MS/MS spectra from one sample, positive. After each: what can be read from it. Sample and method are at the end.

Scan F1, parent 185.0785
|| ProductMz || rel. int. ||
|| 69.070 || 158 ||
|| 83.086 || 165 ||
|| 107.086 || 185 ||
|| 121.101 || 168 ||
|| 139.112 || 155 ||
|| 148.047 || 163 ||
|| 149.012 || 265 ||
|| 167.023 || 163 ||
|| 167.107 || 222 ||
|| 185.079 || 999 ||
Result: Ion formula probably C7H14NaO4+. Observed at 5.7 min.

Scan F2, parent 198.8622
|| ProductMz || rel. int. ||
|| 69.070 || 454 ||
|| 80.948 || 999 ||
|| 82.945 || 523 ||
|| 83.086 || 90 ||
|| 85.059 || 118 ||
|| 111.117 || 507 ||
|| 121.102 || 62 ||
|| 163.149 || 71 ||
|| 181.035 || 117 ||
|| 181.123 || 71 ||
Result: Unassigned. Observed at 5.7 min.

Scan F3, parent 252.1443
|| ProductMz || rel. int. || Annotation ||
|| 80.948 || 25 ||  ||
|| 104.107 || 374 || C5H14NO+ ||
|| 132.102 || 85 || C6H14NO2+ ||
|| 211.192 || 16 ||  ||
|| 234.098 || 28 ||  ||
|| 234.112 || 20 ||  ||
|| 252.144 || 999 || C10H22NO6+ precursor ||
Result: Likely formula C10H22NO6 ([M]+, ion C10H22NO6+). Confidence 0.78. Observed at 5.8 min.
Candidates for C10H22NO6 [M]+, with the chance of each: C[N+](C)(C)CCOC(=O)C(O)C(O)C(O)CO (in silico) 0.20; other 0.80

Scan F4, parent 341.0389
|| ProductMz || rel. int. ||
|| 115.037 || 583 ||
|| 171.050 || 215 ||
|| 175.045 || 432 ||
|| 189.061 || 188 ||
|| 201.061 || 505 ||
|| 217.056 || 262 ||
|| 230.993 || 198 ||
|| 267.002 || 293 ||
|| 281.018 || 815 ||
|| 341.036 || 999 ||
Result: Neutral losses: C2H4O2 to 281.018. Observed at 5.8 min.

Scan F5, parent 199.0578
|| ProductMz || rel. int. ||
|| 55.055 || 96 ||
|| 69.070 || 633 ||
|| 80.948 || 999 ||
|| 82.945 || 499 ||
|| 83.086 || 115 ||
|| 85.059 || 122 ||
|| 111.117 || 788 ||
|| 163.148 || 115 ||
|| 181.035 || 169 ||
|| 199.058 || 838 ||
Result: Ion formula probably C7H12NaO5+. Some main peaks are unassigned, so the spectrum may be mixed. Observed at 5.8 min.

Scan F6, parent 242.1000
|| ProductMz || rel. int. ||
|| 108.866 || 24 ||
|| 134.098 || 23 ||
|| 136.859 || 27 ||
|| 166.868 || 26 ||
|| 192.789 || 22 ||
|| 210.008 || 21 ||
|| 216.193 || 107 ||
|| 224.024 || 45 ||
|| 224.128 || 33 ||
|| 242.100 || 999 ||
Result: Ion formula probably C9H17NNaO5+. This ion alone may not settle the call. Observed at 5.8 min.

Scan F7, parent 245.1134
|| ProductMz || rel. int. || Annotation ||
|| 72.081 || 73 || C4H10N+ ||
|| 80.948 || 180 ||  ||
|| 115.039 || 69 || C5H7O3+ ||
|| 116.071 || 36 || C5H10NO2+ ||
|| 186.100 || 98 ||  ||
|| 226.880 || 25 ||  ||
|| 227.017 || 44 ||  ||
|| 227.102 || 22 || C10H15N2O4+ ||
|| 230.090 || 98 || C9H14N2O5+• ||
|| 245.114 || 999 || C10H17N2O5+ precursor ||
Result: The ion is C10H17N2O5+. Class: Carboxylic acids and derivatives. Confidence 0.99. Observed at 5.8 min.

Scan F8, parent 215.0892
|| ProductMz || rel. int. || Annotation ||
|| 71.049 || 19 || C4H7O+ ||
|| 80.948 || 75 ||  ||
|| 85.059 || 21 ||  ||
|| 97.065 || 15 || C6H9O+ ||
|| 109.101 || 47 ||  ||
|| 121.065 || 17 || C8H9O+ ||
|| 123.081 || 48 || C8H11O+ ||
|| 127.112 || 214 ||  ||
|| 156.954 || 49 ||  ||
|| 215.089 || 999 || C8H16NaO5+ precursor ||
Result: Ion formula probably C8H16NaO5+. This spectrum alone may not be enough to confirm it. Confidence 0.74. Observed at 5.8 min.

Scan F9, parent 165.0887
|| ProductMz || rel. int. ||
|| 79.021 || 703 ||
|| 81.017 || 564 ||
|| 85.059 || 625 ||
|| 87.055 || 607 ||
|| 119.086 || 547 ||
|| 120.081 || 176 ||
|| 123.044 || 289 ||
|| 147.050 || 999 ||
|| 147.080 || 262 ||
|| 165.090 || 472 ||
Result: Small ions: 120.081 C8H10N+. Commonly read as 120.081 (phenylalanine immonium), though other structures fit. Observed at 5.8 min.

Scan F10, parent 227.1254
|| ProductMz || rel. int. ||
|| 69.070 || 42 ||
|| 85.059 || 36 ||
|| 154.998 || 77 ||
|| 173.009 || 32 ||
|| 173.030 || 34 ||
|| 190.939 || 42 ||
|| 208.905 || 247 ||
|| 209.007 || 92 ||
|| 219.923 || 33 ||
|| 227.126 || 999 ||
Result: Ion formula probably C10H20NaO4+. Observed at 5.9 min.

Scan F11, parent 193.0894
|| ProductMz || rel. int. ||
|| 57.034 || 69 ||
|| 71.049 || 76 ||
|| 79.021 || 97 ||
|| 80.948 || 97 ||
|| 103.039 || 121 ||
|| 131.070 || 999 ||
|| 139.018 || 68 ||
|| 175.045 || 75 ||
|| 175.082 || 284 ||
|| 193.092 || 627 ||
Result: Tentative formulas, best first: C8H17O3S+ (score 0.83, explains 63%). The first would be C8H16O3S as [M+H]+. If C8H17O3S+: fragment formulas: 131.070 C6H11O3+, 103.039 C4H7O3+, 79.021 C2H7OS+, 71.049 C4H7O+, 57.034 C3H5O+. Observed at 5.9 min.

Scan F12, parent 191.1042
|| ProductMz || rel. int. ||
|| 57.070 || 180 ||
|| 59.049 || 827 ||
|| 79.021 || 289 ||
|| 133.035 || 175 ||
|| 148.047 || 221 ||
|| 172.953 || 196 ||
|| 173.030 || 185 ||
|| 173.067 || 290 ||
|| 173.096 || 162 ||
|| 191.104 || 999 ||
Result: Ion formula probably C10H16NaO2+. A better scan would help confirm this. Observed at 5.9 min.

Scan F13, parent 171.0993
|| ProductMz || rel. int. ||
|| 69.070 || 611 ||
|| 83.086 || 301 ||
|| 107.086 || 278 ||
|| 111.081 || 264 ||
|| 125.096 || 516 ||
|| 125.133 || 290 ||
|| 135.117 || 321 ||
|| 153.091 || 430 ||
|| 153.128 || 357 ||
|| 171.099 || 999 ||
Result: No confident match or formula. Observed at 5.9 min.

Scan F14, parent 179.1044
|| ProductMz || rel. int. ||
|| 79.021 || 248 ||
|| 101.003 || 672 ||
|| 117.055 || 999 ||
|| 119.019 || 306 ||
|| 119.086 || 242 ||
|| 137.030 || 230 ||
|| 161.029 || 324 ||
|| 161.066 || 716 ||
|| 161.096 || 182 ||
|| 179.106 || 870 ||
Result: Likely formula C11H14O2 ([M+H]+, ion C11H15O2+). Observed at 5.9 min.

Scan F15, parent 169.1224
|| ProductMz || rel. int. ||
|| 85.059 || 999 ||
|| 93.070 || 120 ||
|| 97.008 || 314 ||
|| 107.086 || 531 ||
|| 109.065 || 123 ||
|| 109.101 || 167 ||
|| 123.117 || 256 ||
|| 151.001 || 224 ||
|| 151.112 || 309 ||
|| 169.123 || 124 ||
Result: Likely formula C10H16O2 ([M+H]+, ion C10H17O2+). Observed at 5.9 min.

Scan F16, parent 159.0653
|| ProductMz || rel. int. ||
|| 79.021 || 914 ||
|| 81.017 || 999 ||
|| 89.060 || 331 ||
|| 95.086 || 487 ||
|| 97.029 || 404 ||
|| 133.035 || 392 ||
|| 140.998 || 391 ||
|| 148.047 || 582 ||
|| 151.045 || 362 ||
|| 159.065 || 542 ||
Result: Likely formula C7H10O4 ([M+H]+, ion C7H11O4+). Observed at 5.9 min.

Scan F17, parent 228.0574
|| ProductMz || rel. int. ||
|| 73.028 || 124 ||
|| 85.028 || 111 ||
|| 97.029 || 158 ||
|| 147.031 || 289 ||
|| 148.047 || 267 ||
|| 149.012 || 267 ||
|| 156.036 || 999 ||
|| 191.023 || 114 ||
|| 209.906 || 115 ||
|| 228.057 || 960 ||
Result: Small ions: 73.028 C3H5O2+. Observed at 5.9 min.

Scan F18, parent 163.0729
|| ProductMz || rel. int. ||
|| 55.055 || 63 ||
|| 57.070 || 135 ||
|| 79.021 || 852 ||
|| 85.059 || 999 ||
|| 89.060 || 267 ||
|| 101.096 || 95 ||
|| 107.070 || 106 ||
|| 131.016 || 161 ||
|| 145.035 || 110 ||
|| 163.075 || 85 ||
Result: Likely formula C10H10O2 ([M+H]+, ion C10H11O2+). Some main peaks are unassigned, so the spectrum may be mixed. Observed at 5.9 min.

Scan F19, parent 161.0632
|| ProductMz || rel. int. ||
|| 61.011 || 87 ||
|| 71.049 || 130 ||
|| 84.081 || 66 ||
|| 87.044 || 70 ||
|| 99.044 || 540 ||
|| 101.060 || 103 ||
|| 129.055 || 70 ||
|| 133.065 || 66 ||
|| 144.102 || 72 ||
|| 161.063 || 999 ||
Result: Small ions: 101.060 C5H9O2+, 99.044 C5H7O2+, 87.044 C4H7O2+, 84.081 C5H10N+, 71.049 C4H7O+. Observed at 5.9 min.

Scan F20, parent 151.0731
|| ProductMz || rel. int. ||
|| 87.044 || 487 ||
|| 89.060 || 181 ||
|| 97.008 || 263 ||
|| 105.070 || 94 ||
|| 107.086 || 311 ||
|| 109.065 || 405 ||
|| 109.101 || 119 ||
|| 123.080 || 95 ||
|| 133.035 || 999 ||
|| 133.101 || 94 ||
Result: The ion is C9H11O2+. Observed at 5.9 min.

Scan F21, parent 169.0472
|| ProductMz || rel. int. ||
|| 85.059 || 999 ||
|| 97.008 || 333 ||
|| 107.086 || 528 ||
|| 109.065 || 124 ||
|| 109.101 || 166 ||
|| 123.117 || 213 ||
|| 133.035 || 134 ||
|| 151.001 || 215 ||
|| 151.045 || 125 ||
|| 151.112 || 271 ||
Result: Ion formula probably C6H10NaO4+. Some main peaks are unassigned, so the spectrum may be mixed. Observed at 5.9 min.

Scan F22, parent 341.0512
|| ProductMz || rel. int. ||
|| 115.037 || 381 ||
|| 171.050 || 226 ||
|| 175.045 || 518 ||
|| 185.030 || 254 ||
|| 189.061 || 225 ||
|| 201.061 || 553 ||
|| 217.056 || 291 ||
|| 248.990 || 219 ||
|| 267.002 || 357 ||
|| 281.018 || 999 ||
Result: Ion formula probably C9H18NaO10S+. Observed at 6.0 min.

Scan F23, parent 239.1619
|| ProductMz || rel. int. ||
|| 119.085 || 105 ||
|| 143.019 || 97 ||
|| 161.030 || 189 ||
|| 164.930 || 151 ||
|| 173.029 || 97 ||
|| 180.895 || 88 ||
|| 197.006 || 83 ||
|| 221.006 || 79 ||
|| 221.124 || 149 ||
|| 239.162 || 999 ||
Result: Ion formula probably C12H24NaO3+. This ion alone may not settle the call. Observed at 6.0 min.

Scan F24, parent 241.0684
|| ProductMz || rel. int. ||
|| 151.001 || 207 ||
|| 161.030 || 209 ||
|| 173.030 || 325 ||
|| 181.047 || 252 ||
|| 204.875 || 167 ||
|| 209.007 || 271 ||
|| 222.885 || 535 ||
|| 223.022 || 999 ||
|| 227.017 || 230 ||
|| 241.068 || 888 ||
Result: The ion is C9H14NaO6+. Observed at 6.0 min.

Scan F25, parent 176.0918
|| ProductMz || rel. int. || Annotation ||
|| 84.045 || 757 || C4H6NO+ ||
|| 102.055 || 155 || C4H8NO2+ ||
|| 116.071 || 999 || C5H10NO2+ ||
|| 117.055 || 363 || C5H9O3+ ||
|| 130.086 || 108 || C6H12NO2+ ||
|| 144.066 || 793 || C6H10NO3+ ||
|| 144.102 || 110 ||  ||
|| 158.081 || 197 || C7H12NO3+ ||
|| 159.065 || 212 || C7H11O4+ ||
|| 176.092 || 481 || C7H14NO4+ precursor ||
Result: [M+H]+ of C7H13NO4; best candidate, uncertain: dimethyl 2-aminopentanedioate, COC(=O)CCC(N)C(=O)OC. Class: Carboxylic acids and derivatives. Confidence 0.50. Observed at 6.0 min.
Candidates for C7H13NO4 [M+H]+, with the chance of each: dimethyl 2-aminopentanedioate, COC(=O)CCC(N)C(=O)OC 0.50; other 0.50

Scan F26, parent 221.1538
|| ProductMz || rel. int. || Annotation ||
|| 79.021 || 443 ||  ||
|| 111.081 || 454 || C7H11O+ ||
|| 148.048 || 643 ||  ||
|| 159.065 || 500 ||  ||
|| 161.096 || 489 || C11H13O+ ||
|| 165.091 || 620 || C10H13O2+ ||
|| 175.148 || 383 || C13H19+ ||
|| 193.159 || 999 || C13H21O+ ||
|| 203.113 || 666 ||  ||
|| 221.153 || 883 || C14H21O2+ precursor ||
Result: Likely formula C14H20O2 ([M+H]+, ion C14H21O2+). Confidence 0.89. Observed at 6.1 min.

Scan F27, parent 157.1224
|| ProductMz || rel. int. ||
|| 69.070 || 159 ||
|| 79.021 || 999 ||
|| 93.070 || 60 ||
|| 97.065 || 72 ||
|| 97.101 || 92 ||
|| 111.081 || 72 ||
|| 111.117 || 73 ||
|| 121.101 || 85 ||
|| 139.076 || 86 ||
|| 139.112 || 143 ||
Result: Likely formula C9H16O2 ([M+H]+, ion C9H17O2+). Some main peaks are unassigned, so the spectrum may be mixed. Observed at 6.2 min.

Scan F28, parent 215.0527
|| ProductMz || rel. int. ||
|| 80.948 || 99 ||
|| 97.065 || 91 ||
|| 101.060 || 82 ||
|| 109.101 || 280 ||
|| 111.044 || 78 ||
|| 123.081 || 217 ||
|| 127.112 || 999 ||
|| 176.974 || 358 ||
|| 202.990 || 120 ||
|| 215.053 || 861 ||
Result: Likely formula C7H12O6 ([M+Na]+, ion C7H12NaO6+). Observed at 6.4 min.

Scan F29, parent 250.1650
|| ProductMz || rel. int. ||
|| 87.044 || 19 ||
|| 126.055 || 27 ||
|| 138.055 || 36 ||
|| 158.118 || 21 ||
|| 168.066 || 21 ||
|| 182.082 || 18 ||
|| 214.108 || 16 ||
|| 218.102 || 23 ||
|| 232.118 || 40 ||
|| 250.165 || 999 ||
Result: Small ions: 158.118 C8H16NO2+, 87.044 C4H7O2+. Observed at 6.4 min.

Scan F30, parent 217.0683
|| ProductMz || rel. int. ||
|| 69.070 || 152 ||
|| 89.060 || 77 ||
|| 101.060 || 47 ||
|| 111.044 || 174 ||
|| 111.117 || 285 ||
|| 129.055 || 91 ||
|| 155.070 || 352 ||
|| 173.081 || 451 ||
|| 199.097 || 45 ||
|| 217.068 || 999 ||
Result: Ion formula probably C7H14NaO6+. This ion alone may not settle the call. Observed at 6.4 min.

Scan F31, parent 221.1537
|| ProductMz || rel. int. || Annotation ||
|| 111.080 || 470 || C7H11O+ ||
|| 137.096 || 502 || C9H13O+ ||
|| 159.065 || 534 ||  ||
|| 161.096 || 695 || C11H13O+ ||
|| 165.091 || 642 || C10H13O2+ ||
|| 171.023 || 438 ||  ||
|| 175.148 || 514 || C13H19+ ||
|| 189.034 || 861 ||  ||
|| 193.159 || 999 || C13H21O+ ||
|| 221.154 || 876 || C14H21O2+ precursor ||
Result: Likely formula C14H20O2 ([M+H]+, ion C14H21O2+). Confidence 0.86. Observed at 6.5 min.

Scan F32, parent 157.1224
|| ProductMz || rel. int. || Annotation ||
|| 69.070 || 722 || C5H9+ ||
|| 79.021 || 999 ||  ||
|| 93.070 || 304 || C7H9+ ||
|| 97.065 || 330 || C6H9O+ ||
|| 97.101 || 429 || C7H13+ ||
|| 111.081 || 322 || C7H11O+ ||
|| 111.117 || 298 || C8H15+ ||
|| 121.101 || 386 || C9H13+ ||
|| 139.076 || 365 ||  ||
|| 139.112 || 618 || C9H15O+ ||
Result: Likely formula C9H16O2 ([M+H]+, ion C9H17O2+). Confidence 0.95. Observed at 6.5 min.
Candidates for C9H16O2 [M+H]+, with the chance of each: Delta-nonalactone, CCCCC1CCCC(=O)O1 0.10; other 0.90

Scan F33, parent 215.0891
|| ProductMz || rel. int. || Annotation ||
|| 71.049 || 38 || C4H7O+ ||
|| 97.065 || 45 || C6H9O+ ||
|| 109.101 || 127 ||  ||
|| 123.080 || 79 || C8H11O+ ||
|| 127.112 || 445 ||  ||
|| 129.055 || 33 || C6H9O3+ ||
|| 166.087 || 35 ||  ||
|| 176.974 || 54 ||  ||
|| 180.068 || 27 ||  ||
|| 215.089 || 999 || C8H16NaO5+ precursor ||
Result: Likely formula C8H16O5 ([M+Na]+, ion C8H16NaO5+). A better scan would help confirm this. Confidence 0.79. Observed at 6.5 min.

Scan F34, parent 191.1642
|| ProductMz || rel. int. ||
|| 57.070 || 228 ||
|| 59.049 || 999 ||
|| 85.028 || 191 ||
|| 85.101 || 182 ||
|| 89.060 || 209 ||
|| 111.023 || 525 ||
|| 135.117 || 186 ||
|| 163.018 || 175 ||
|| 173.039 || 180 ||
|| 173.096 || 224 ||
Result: Likely formula C10H22O3 ([M+H]+, ion C10H23O3+). Observed at 6.5 min.

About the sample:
Source given for the study: environmental samples
Preparation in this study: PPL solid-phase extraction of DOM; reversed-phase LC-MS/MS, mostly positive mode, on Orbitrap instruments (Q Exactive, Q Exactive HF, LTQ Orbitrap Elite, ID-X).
Extract: PPL solid-phase extraction
Method: laboratory 24
Material: algae extract 45% in marine DOM
Data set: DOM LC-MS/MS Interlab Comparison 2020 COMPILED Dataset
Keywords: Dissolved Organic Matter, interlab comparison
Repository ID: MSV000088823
